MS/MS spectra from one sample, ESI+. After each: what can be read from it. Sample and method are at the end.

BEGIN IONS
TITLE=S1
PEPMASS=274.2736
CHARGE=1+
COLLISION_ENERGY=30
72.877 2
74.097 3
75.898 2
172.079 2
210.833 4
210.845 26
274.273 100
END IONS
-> Tentative composition C16H36NO2+. Observed at 321 s.

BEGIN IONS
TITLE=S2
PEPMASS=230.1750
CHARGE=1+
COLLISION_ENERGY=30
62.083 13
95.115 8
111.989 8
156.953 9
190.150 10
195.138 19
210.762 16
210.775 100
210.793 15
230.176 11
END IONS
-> Tentative composition C12H24NO3+. This scan alone may not settle the call. Some main peaks are unassigned, so the spectrum may be mixed. Observed at 316 s.

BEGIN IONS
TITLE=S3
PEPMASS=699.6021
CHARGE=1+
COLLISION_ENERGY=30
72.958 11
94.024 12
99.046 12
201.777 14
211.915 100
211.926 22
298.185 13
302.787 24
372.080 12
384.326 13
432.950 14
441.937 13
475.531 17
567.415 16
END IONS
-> Likely inorganic or metal-containing ion. Observed at 302 s.

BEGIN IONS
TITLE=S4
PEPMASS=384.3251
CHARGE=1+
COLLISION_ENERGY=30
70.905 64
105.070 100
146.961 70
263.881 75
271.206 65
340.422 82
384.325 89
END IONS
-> Tentative composition C26H42NO+. Some main peaks are unassigned, so the spectrum may be mixed. Observed at 313 s.

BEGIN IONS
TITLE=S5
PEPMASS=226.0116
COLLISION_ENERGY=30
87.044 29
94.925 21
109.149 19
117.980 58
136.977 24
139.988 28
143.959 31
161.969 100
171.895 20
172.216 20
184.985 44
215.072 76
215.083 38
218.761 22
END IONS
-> Likely inorganic or metal-containing ion. The spectrum may be mixed. Observed at 319 s.

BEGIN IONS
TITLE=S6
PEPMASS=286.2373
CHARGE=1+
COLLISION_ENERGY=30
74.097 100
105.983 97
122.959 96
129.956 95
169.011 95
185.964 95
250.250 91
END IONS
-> Tentative composition C16H32NO3+. Some main peaks are unassigned, so the spectrum may be mixed. The spectrum may be mixed. Observed at 318 s.

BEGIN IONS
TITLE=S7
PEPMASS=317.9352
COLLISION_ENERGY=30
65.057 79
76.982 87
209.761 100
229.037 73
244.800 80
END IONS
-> Likely inorganic or metal-containing ion. Observed at 319 s.

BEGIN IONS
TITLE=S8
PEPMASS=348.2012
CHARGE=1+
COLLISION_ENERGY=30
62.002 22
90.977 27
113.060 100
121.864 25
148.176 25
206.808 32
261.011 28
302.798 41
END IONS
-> Tentative composition C16H30NO7+. Some main peaks are unassigned, so the spectrum may be mixed. Observed at 303 s.

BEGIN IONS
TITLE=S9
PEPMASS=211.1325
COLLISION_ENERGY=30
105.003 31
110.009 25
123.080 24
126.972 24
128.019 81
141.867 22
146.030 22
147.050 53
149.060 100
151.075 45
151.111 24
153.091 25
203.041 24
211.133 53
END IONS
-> Tentative composition C12H19O3+. Some main peaks are unassigned, so the spectrum may be mixed. The spectrum may be mixed. Observed at 320 s.

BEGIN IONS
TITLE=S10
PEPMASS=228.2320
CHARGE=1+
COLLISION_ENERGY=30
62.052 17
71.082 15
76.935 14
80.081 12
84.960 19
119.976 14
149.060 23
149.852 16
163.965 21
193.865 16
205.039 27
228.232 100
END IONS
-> Tentative composition C14H30NO+. This scan alone may not settle the call. Some main peaks are unassigned, so the spectrum may be mixed. The spectrum may be mixed. Observed at 312 s.

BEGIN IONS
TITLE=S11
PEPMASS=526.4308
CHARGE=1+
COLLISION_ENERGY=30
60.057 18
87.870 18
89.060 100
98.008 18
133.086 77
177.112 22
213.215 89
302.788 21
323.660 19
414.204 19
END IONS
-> Tentative composition C27H60NO8+. Observed at 321 s.

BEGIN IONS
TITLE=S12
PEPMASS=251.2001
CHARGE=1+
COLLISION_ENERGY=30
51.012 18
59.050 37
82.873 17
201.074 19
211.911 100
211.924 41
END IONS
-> Tentative composition C16H27O2+. This scan alone may not settle the call. Some main peaks are unassigned, so the spectrum may be mixed. The spectrum may be mixed. Observed at 319 s.

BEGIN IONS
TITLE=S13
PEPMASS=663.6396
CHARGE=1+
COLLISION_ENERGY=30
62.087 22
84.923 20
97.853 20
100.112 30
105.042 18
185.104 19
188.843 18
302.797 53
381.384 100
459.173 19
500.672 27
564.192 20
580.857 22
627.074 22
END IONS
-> Tentative composition C42H83N2O3+. Another ion of the same compound would help confirm this. Some main peaks are unassigned, so the spectrum may be mixed. Observed at 315 s.

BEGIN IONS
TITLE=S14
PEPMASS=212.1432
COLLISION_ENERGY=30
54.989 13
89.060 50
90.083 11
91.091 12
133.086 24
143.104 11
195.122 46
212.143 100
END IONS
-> No annotation. The spectrum may be mixed. Observed at 307 s.

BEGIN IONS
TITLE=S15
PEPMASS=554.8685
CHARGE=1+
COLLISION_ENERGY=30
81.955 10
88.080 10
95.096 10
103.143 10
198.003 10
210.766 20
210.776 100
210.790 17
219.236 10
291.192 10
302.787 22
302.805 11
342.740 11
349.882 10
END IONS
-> Likely inorganic or metal-containing ion. Observed at 305 s.

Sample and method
Acquired on: Thermo Q Exactive HF-X Orbitrap
Preparation in this study: Cells treated 24 h, MTBE/methanol lipid extraction with SPLASH LIPIDOMIX internal standard; reversed phase C30 LC, Q Exactive HF-X, polarity switching, MS 200-1400 m/z.
Method: data-dependent MS2, positive mode
Run type: pooled QC
Sample: chromatography: Reversed phase; Thermo Accucore C30 (150 x 2.1mm,2.6um); material: Hep3B Cells
Study: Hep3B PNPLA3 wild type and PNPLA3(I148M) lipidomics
